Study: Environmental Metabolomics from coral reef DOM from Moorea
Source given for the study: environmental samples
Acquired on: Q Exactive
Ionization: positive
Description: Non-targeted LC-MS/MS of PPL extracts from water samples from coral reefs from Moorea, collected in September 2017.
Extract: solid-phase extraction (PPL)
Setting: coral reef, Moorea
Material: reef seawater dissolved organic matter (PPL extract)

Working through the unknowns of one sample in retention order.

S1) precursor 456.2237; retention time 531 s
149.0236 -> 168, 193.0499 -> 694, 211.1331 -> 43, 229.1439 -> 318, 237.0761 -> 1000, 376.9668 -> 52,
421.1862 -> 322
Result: Likely formula C22H30O9 ([M+NH4]+, ion C22H34NO9+). A better scan would help confirm this. Confidence 0.90.
Peak assignments: 149.0236 C8H5O3+; 193.0499 C10H9O4+; 211.1331 C12H19O3+; 229.1439 C12H21O4+; 237.0761 C12H13O5+; 421.1862 C22H29O8+ (H2O + NH3 lost)

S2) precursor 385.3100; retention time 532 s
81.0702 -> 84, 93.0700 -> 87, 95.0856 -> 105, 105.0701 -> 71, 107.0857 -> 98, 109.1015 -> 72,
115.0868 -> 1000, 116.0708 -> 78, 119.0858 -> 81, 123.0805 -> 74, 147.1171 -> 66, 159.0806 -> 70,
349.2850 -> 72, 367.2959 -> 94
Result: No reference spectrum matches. No confident formula. Low-mass fragments fit 147.1171 C11H15+, 123.0805 C8H11O+, 119.0858 C9H11+, 116.0708 C5H10NO2+, 115.0868 C5H11N2O+, 109.1015 C8H13+, 107.0857 C8H11+, 105.0701 C8H9+, 95.0856 C7H11+, 93.0700 C7H9+, 81.0702 C6H9+.

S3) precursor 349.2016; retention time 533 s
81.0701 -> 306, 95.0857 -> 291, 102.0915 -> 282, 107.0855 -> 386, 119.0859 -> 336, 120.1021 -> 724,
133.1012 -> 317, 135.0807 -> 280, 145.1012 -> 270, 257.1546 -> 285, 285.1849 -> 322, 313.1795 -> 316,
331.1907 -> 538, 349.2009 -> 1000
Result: Ion formula probably C20H29O5+. Confidence 0.89.
Peak assignments: 81.0701 C6H9+; 95.0857 C7H11+; 107.0855 C8H11+; 119.0859 C9H11+; 133.1012 C10H13+; 135.0807 C9H11O+; 145.1012 C11H13+; 257.1546 C17H21O2+ (C3H8O3 lost); 285.1849 C19H25O2+ (CH2O2 + H2O lost); 313.1795 C20H25O3+ (2 H2O lost); 331.1907 C20H27O4+ (H2O lost); 349.2009 C20H29O5+ (precursor)

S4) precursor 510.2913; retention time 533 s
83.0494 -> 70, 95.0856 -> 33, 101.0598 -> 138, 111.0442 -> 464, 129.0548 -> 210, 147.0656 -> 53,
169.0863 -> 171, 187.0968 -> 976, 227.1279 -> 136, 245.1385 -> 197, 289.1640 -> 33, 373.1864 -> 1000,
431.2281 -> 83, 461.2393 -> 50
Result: Likely formula C23H40O11 ([M+NH4]+, ion C23H44NO11+). Class: Carboxylic acids and derivatives. Confidence 0.95.
Peak assignments: 83.0494 C5H7O+; 101.0598 C5H9O2+; 111.0442 C6H7O2+; 129.0548 C6H9O3+; 147.0656 C6H11O4+; 169.0863 C9H13O3+; 187.0968 C9H15O4+; 227.1279 C12H19O4+; 245.1385 C12H21O5+; 431.2281 C21H35O9+ (C2H9NO2 lost); 461.2393 C22H37O10+ (CH7NO lost)

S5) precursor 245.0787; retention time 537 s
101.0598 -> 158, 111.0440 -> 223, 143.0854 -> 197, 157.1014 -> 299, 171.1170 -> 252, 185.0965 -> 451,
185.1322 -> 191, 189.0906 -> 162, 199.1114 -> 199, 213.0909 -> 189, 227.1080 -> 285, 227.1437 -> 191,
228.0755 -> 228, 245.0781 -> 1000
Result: Ion formula probably C12H14NaO4+. Confidence 0.85.
Peak assignments: 101.0598 C5H9O2+; 111.0440 C6H7O2+; 143.0854 C11H11+; 228.0755 C12H13NaO3+•; 245.0781 C12H14NaO4+ (precursor)

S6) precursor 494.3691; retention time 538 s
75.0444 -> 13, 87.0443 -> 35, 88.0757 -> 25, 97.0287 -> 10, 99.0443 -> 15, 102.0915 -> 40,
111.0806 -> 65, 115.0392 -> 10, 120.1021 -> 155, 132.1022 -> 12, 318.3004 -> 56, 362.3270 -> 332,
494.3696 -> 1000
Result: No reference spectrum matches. Candidate ion formulas, none certain: C25H52NO8+ (score 0.83, explains 100%). Assuming C25H52NO8+: fragments: 362.3270 C20H44NO4+, 318.3004 C18H40NO3+, 111.0806 C7H11O+, 99.0443 C5H7O2+, 87.0443 C4H7O2+. Mass differences fit C5H8O4 to 362.3270.

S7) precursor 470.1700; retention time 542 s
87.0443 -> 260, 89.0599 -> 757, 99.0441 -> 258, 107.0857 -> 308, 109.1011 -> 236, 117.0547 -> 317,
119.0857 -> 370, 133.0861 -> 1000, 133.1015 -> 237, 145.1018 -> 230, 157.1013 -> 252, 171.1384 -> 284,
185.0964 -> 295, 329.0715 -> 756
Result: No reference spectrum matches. No confident formula. Low-mass fragments fit 171.1384 C10H19O2+, 157.1013 C12H13+, 133.1015 C10H13+, 133.0861 C6H13O3+, 119.0857 C9H11+, 117.0547 C5H9O3+, 109.1011 C8H13+, 107.0857 C8H11+, 99.0441 C5H7O2+, 89.0599 C4H9O2+, 87.0443 C4H7O2+. Often a marker: 133.0861 (polyethylene glycol unit), 89.0599 (polyethylene glycol unit); isomers are possible.

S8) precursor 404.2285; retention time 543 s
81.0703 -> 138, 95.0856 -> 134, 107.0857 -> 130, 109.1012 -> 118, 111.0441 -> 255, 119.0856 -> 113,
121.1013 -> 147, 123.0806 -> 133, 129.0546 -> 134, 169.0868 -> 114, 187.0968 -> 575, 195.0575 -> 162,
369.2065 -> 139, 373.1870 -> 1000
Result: Ion formula probably C19H34NO8+. Confidence 0.75.
Peak assignments: 81.0703 C6H9+; 95.0856 C7H11+; 107.0857 C8H11+; 109.1012 C8H13+; 111.0441 C6H7O2+; 119.0856 C9H11+; 121.1013 C9H13+; 123.0806 C8H11O+; 129.0546 C6H9O3+; 169.0868 C9H13O3+; 187.0968 C9H15O4+; 373.1870 C18H29O8+ (CH5N lost)

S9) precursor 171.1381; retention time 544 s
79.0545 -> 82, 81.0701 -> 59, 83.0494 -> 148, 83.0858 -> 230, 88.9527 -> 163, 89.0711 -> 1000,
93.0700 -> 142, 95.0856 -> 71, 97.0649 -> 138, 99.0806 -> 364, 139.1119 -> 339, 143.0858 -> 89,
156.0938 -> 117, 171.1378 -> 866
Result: Likely formula C10H18O2 ([M+H]+, ion C10H19O2+). Confidence 0.96.
Peak assignments: 79.0545 C6H7+ (C4H12O2 lost); 81.0701 C6H9+ (C4H10O2 lost); 83.0494 C5H7O+ (C5H12O lost); 83.0858 C6H11+ (C4H8O2 lost); 93.0700 C7H9+ (C3H10O2 lost); 95.0856 C7H11+ (C3H8O2 lost); 97.0649 C6H9O+ (C4H10O lost); 99.0806 C6H11O+ (C4H8O lost); 139.1119 C9H15O+ (CH4O lost); 171.1378 C10H19O2+ (precursor)

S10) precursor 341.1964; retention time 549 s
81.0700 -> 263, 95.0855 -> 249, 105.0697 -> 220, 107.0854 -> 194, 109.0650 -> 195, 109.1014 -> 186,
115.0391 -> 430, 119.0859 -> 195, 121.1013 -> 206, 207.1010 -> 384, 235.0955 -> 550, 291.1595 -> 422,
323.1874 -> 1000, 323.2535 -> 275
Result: Likely formula C18H28O6 ([M+H]+, ion C18H29O6+). Confidence 0.92.
Peak assignments: 81.0700 C6H9+; 95.0855 C7H11+; 105.0697 C8H9+; 107.0854 C8H11+; 109.0650 C7H9O+; 109.1014 C8H13+; 115.0391 C5H7O3+; 119.0859 C9H11+; 121.1013 C9H13+; 207.1010 C12H15O3+; 291.1595 C17H23O4+ (CH6O2 lost)

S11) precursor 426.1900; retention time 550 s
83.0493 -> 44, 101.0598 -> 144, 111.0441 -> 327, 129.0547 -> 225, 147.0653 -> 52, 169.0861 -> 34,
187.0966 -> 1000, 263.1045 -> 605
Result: Ion formula probably C18H33ClNO8+. This ion alone may not settle the call. Confidence 0.60.
Peak assignments: 83.0493 C5H7O+; 101.0598 C5H9O2+; 111.0441 C6H7O2+; 129.0547 C6H9O3+; 147.0653 C6H11O4+; 187.0966 C9H15O4+; 263.1045 C12H20ClO4+

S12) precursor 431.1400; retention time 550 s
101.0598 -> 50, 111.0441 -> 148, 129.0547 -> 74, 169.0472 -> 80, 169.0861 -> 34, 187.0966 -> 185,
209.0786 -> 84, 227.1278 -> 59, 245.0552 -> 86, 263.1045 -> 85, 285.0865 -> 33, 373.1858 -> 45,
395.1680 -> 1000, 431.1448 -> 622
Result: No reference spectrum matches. No confident formula. Low-mass fragments fit 129.0547 C6H9O3+, 111.0441 C6H7O2+, 101.0598 C5H9O2+.

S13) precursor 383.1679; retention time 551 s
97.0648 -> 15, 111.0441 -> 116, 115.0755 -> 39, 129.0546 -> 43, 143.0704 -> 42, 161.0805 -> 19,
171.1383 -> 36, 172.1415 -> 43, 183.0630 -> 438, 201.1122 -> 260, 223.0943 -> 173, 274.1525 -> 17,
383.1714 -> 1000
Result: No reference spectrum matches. Candidate ion formulas, none certain: C17H28NaO8+ (score 0.26, explains 79%). Low-mass fragments fit 171.1383 C10H19O2+, 143.0704 C7H11O3+, 129.0546 C6H9O3+, 115.0755 C6H11O2+, 111.0441 C6H7O2+.

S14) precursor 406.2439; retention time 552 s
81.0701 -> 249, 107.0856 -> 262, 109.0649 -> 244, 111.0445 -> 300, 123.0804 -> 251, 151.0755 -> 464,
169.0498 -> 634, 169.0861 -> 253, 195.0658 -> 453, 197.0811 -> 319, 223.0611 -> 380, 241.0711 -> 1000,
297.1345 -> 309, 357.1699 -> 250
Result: Likely formula C19H32O8 ([M+NH4]+, ion C19H36NO8+). A better scan would help confirm this. Confidence 0.92.
Peak assignments: 81.0701 C6H9+; 107.0856 C8H11+; 109.0649 C7H9O+; 111.0445 C6H7O2+; 123.0804 C8H11O+; 151.0755 C9H11O2+; 169.0498 C8H9O4+; 169.0861 C9H13O3+; 195.0658 C10H11O4+; 197.0811 C10H13O4+; 223.0611 C11H11O5+

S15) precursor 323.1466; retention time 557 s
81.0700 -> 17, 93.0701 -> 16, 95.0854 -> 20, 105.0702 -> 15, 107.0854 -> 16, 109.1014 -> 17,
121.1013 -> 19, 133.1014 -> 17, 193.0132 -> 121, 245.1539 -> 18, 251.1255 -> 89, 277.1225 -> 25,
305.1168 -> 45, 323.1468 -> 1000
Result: Ion formula probably C15H24NaO6+. A better scan would help confirm this. Confidence 0.80.
Peak assignments: 81.0700 C6H9+; 93.0701 C7H9+; 95.0854 C7H11+; 105.0702 C8H9+; 107.0854 C8H11+; 109.1014 C8H13+; 121.1013 C9H13+; 133.1014 C10H13+; 251.1255 C12H20NaO4+ (C3H4O2 lost); 323.1468 C15H24NaO6+ (precursor)

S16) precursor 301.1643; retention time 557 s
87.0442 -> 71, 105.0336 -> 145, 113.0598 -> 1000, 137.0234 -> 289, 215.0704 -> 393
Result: Ion formula probably C15H25O6+. This ion alone may not settle the call. Confidence 0.69.
Peak assignments: 87.0442 C4H7O2+; 105.0336 C7H5O+; 113.0598 C6H9O2+; 137.0234 C7H5O3+

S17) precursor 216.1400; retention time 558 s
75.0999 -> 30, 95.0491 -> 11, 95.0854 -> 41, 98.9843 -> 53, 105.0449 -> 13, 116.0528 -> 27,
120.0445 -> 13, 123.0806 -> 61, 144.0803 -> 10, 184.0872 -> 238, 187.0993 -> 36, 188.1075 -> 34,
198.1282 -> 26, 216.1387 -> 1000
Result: Likely formula C14H17NO ([M+H]+, ion C14H18NO+).

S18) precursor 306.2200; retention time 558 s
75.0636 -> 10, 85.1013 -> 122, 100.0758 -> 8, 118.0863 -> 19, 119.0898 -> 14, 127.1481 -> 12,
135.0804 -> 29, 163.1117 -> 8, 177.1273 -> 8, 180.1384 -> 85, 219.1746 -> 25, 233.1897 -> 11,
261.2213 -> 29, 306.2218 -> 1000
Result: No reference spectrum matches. No confident formula. Low-mass fragments fit 127.1481 C9H19+, 118.0863 C5H12NO2+, 100.0758 C5H10NO+, 85.1013 C6H13+.

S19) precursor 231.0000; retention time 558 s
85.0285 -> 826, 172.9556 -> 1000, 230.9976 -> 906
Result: Likely formula C10H8Cl2O2 ([M+H]+, ion C10H9Cl2O2+). Confidence 0.78.
Candidates for C10H8Cl2O2 [M+H]+, with the chance of each: 1-(2,4-dichlorophenyl)butane-1,3-dione, CC(=O)CC(=O)c1ccc(Cl)cc1Cl 0.06; 1-(2,6-dichlorophenyl)butane-1,3-dione, CC(=O)CC(=O)c1c(Cl)cccc1Cl 0.05; other 0.89
Peak assignments: 85.0285 C4H5O2+; 172.9556 C7H3Cl2O+ (C3H6O lost); 230.9976 C10H9Cl2O2+ (precursor)

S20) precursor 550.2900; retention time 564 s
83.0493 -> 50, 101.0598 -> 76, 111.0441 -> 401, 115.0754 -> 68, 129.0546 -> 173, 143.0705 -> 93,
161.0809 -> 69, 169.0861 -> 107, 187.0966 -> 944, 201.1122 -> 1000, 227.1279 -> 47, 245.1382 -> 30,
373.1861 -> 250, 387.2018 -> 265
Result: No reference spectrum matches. Candidate ion formulas, none certain: C27H46NNaO7P+ (score 0.12, explains 94%). Low-mass fragments fit 169.0861 C9H13O3+, 161.0809 C7H13O4+, 143.0705 C7H11O3+, 129.0546 C6H9O3+, 115.0754 C6H11O2+, 111.0441 C6H7O2+, 101.0598 C5H9O2+.

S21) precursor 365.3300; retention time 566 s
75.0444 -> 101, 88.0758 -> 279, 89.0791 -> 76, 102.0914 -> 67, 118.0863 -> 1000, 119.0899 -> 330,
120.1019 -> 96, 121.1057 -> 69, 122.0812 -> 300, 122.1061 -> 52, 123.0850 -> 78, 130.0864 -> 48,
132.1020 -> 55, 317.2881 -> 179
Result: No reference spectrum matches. No confident formula. Low-mass fragments fit 132.1020 C6H14NO2+, 122.0812 C4H12NO3+, 120.1019 C5H14NO2+, 118.0863 C5H12NO2+, 102.0914 C5H12NO+, 88.0758 C4H10NO+, 75.0444 C3H7O2+.

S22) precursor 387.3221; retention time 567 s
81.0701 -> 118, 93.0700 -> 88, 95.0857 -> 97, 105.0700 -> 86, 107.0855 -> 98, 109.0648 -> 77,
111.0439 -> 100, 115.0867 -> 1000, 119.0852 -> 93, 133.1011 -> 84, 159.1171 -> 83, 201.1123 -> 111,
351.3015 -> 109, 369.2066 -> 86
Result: Tentatively 3-hydroxyhexadecanoyl ornithine, CCCCCCCCCCCCCC(O)CC(=O)NC(CCCN)C(=O)O or a related isomer (C21H42N2O4, [M+H]+). Class: Carboxylic acids and derivatives. Confidence 0.57.
Peak assignments: 81.0701 C6H9+; 93.0700 C7H9+; 95.0857 C7H11+; 105.0700 C8H9+; 107.0855 C8H11+; 109.0648 C7H9O+; 111.0439 C6H7O2+; 115.0867 C5H11N2O+; 119.0852 C9H11+; 133.1011 C10H13+; 159.1171 C12H15+; 201.1123 C10H17O4+; 351.3015 C21H39N2O2+ (2 H2O lost)

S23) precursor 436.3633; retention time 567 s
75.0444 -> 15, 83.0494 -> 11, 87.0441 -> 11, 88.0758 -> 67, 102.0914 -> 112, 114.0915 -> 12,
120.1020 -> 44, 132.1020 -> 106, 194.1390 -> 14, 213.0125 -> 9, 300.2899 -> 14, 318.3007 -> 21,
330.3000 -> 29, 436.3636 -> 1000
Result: Ion formula probably C23H50NO6+. This ion alone may not settle the call. Confidence 0.63.
Peak assignments: 75.0444 C3H7O2+; 83.0494 C5H7O+; 87.0441 C4H7O2+; 88.0758 C4H10NO+; 102.0914 C5H12NO+; 114.0915 C6H12NO+; 120.1020 C5H14NO2+; 132.1020 C6H14NO2+; 194.1390 C8H20NO4+; 300.2899 C18H38NO2+; 318.3007 C18H40NO3+; 330.3000 C19H40NO3+; 436.3636 C23H50NO6+ (precursor)

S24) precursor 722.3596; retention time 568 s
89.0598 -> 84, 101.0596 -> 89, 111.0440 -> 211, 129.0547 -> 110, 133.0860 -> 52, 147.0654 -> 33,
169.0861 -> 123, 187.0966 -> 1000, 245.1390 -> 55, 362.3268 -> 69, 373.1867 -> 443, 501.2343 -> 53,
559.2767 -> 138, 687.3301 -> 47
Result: Likely formula C33H52O16 ([M+NH4]+, ion C33H56NO16+). Class: Carboxylic acids and derivatives. Confidence 0.81.
Peak assignments: 89.0598 C4H9O2+; 101.0596 C5H9O2+; 111.0440 C6H7O2+; 129.0547 C6H9O3+; 133.0860 C6H13O3+; 169.0861 C9H13O3+; 187.0966 C9H15O4+; 245.1390 C12H21O5+; 362.3268 C20H44NO4+; 373.1867 C18H29O8+; 501.2343 C24H37O11+; 559.2767 C27H43O12+

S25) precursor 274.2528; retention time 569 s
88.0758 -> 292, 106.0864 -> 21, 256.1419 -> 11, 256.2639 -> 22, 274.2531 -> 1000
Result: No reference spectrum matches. No confident formula.

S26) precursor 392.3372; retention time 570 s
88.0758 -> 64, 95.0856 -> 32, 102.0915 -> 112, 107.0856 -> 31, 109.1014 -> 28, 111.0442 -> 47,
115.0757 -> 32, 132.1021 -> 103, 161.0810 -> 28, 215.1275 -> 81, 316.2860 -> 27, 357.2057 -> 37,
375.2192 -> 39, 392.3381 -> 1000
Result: Ion formula probably C21H46NO5+. This ion alone may not settle the call. Confidence 0.69.
Peak assignments: 88.0758 C4H10NO+; 95.0856 C7H11+; 102.0915 C5H12NO+; 107.0856 C8H11+; 109.1014 C8H13+; 111.0442 C6H7O2+; 115.0757 C6H11O2+; 132.1021 C6H14NO2+; 161.0810 C7H13O4+; 215.1275 C11H19O4+; 392.3381 C21H46NO5+ (precursor)

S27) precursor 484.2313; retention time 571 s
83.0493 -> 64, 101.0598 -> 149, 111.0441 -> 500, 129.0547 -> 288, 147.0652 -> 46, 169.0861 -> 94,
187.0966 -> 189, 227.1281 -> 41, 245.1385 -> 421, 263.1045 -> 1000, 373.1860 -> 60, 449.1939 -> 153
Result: Ion formula probably C22H39KNO8+. This ion alone may not settle the call. Confidence 0.74.
Peak assignments: 83.0493 C5H7O+; 101.0598 C5H9O2+; 111.0441 C6H7O2+; 129.0547 C6H9O3+; 147.0652 C6H11O4+; 169.0861 C9H13O3+; 187.0966 C9H15O4+; 227.1281 C12H19O4+; 245.1385 C12H21O5+; 263.1045 C13H20KO3+; 373.1860 C18H29O8+; 449.1939 C22H34KO7+ (H2O + NH3 lost)

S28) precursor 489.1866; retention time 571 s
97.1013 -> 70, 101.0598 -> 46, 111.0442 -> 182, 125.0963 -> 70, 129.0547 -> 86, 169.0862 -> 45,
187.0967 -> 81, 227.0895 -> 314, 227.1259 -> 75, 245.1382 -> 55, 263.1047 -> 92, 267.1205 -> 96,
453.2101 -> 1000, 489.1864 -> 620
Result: Likely formula C21H35ClO9 ([M+Na]+, ion C21H35ClNaO9+). Confidence 0.75.
Peak assignments: 97.1013 C7H13+; 101.0598 C5H9O2+; 111.0442 C6H7O2+; 125.0963 C8H13O+; 129.0547 C6H9O3+; 169.0862 C9H13O3+; 187.0967 C9H15O4+; 227.0895 C9H16NaO5+; 227.1259 C10H20NaO4+; 245.1382 C12H21O5+; 267.1205 C12H20NaO5+; 453.2101 C21H34NaO9+ (HCl lost); 489.1864 C21H35ClNaO9+ (precursor)

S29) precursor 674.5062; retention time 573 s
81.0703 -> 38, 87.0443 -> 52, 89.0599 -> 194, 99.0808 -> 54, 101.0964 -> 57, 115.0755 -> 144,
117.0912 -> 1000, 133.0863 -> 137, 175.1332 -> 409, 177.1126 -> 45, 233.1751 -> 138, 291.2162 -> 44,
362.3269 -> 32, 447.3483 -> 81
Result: Tentatively PPG (11), CC(O)COC(C)COC(C)COC(C)COC(C)COC(C)COC(C)COC(C)COC(C)COC(C)COC(C)CO (C33H68O12, [M+NH4]+). Class: Organooxygen compounds. Confidence 0.70.
Candidates for C33H68O12 [M+NH4]+, with the chance of each: PPG (11), CC(O)COC(C)COC(C)COC(C)COC(C)COC(C)COC(C)COC(C)COC(C)COC(C)COC(C)CO 0.70; other 0.30
Peak assignments: 87.0443 C4H7O2+; 89.0599 C4H9O2+; 99.0808 C6H11O+; 101.0964 C6H13O+; 115.0755 C6H11O2+; 117.0912 C6H13O2+; 133.0863 C6H13O3+; 175.1332 C9H19O3+; 177.1126 C8H17O4+; 233.1751 C12H25O4+; 291.2162 C15H31O5+
